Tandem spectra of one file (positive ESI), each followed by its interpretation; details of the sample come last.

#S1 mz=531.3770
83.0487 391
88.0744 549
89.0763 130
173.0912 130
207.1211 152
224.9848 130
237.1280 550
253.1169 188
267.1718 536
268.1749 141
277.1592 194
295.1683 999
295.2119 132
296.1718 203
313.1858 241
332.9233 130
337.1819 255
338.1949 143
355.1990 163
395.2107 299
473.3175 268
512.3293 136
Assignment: Fragments with one fitting formula: 88.0744 C4H10NO+. No formula scored well. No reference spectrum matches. Retention 13.2 min.

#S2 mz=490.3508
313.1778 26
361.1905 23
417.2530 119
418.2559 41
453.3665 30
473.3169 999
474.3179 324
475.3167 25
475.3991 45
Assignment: Candidate ion formulas, none certain: C29H48NO5+ (76% of fragment height). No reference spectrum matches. Retention 13.2 min.

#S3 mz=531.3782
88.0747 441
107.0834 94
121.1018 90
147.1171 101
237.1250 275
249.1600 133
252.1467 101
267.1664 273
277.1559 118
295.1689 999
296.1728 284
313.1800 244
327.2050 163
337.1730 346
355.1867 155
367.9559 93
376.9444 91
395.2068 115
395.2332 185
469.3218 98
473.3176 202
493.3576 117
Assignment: Fragments with one fitting formula: 121.1018 C9H13+, 88.0747 C4H10NO+. No formula scored well. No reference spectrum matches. Retention 13.2 min.

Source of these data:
Sample origin: Euphorbia abdelkuri
MS platform: Maxis II q-TOF
Preparation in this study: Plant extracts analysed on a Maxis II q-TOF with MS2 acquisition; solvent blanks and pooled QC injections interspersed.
Dataset: Various plant parts
Repository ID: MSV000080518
